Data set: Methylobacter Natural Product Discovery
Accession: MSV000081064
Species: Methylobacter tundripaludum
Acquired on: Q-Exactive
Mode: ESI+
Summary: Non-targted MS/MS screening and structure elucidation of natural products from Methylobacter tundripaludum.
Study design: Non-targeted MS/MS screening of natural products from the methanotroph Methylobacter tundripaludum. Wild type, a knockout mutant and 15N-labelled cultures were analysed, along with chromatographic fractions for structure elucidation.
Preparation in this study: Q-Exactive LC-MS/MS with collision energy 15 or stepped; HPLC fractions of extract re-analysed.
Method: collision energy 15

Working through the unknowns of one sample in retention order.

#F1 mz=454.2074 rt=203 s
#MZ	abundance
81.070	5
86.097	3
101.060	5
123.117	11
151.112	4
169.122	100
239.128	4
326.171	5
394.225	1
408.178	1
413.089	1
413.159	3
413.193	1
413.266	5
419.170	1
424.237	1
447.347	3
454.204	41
C22H32NO9+; most likely C22H28O9 as [M+NH4]+. No structure assigned.
Assigned peaks: 454.204 = C22H32NO9+ precursor; 239.128 = C13H19O4+; 169.122 = C10H17O2+; 151.112 = C10H15O+; 123.117 = C9H15+; 101.060 = C5H9O2+; 81.070 = C6H9+

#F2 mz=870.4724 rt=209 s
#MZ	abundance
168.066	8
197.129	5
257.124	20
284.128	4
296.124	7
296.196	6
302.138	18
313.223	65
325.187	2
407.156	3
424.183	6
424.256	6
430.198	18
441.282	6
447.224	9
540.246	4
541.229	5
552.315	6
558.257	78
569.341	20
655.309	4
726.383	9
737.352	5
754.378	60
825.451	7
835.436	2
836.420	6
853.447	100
Losses from the precursor: NH3 to 853.447. Low-mass fragments fit 168.066 C8H10NO3+. No confident formula. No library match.

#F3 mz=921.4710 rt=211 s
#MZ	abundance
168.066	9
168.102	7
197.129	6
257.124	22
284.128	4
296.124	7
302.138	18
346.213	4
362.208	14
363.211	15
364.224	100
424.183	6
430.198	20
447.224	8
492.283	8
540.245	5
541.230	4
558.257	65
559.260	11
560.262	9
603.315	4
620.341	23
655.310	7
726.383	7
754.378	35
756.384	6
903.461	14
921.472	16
C46H65N8O12+; most likely C46H64N8O12 as [M+H]+. No structure assigned.
Assigned peaks: 921.472 = C46H65N8O12+ precursor; 903.461 = C46H63N8O11+ (H2O lost); 346.213 = C19H28N3O3+; 302.138 = C17H20NO4+; 296.124 = C13H18N3O5+; 197.129 = C10H17N2O2+; 168.102 = C9H14NO2+; 168.066 = C8H10NO3+

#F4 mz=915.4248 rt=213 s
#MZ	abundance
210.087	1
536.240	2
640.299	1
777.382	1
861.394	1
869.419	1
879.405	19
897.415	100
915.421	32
C46H59N8O12+; most likely C46H58N8O12 as [M+H]+. No structure assigned.
Assigned peaks: 915.421 = C46H59N8O12+ precursor; 897.415 = C46H57N8O11+ (H2O lost); 879.405 = C46H55N8O10+ (2 H2O lost)
Ranked candidates for C46H58N8O12 [M+H]+: CC(C=Cc1ccccc1)=CC=CC(C)C(O)C(O)C1NC(=O)CC(O)CNC(=O)CNC(=O)C(Cc2c[nH]c3ccccc23)NC(=O)CN(C)C(=O)CC2(O)NC(=O)CC2NC(=O)C1O, p=15%; none of these, p=85%

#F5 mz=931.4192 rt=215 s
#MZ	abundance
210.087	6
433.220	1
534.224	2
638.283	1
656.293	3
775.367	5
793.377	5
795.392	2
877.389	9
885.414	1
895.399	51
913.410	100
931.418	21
C46H59N8O13+; most likely C46H58N8O13 as [M+H]+. No structure assigned. A better scan would help confirm this.
Assigned peaks: 931.418 = C46H59N8O13+ precursor; 913.410 = C46H57N8O12+ (H2O lost); 895.399 = C46H55N8O11+ (2 H2O lost); 877.389 = C46H53N8O10+ (3 H2O lost); 210.087 = C9H12N3O3+

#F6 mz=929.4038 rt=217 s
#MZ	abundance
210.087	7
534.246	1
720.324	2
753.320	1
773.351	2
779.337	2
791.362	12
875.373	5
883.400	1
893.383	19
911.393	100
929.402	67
C46H57N8O13+; most likely C46H56N8O13 as [M+H]+. No structure assigned. A better scan would help confirm this.
Assigned peaks: 929.402 = C46H57N8O13+ precursor; 911.393 = C46H55N8O12+ (H2O lost); 893.383 = C46H53N8O11+ (2 H2O lost); 875.373 = C46H51N8O10+ (3 H2O lost); 210.087 = C9H12N3O3+

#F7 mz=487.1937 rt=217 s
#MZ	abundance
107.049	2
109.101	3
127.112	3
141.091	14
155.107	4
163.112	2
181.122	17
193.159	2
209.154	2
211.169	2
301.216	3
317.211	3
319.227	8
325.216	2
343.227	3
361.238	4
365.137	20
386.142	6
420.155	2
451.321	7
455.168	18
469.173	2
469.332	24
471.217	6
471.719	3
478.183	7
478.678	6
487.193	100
Tentative composition C24H32NaO9+.
Assigned peaks: 487.193 = C24H32NaO9+ precursor; 455.168 = C23H28NaO8+ (CH4O lost); 325.216 = C22H29O2+; 319.227 = C20H31O3+; 317.211 = C20H29O3+; 301.216 = C20H29O2+; 211.169 = C13H23O2+; 209.154 = C13H21O2+; 193.159 = C13H21O+; 181.122 = C11H17O2+; 163.112 = C11H15O+; 155.107 = C9H15O2+; 141.091 = C8H13O2+; 127.112 = C8H15O+; 109.101 = C8H13+; 107.049 = C7H7O+

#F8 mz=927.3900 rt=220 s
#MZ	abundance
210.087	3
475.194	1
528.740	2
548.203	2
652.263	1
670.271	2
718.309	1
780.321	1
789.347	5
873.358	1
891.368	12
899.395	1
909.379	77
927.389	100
Losses from the precursor: H2O to 909.379, 2 H2O to 891.368. No confident formula. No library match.
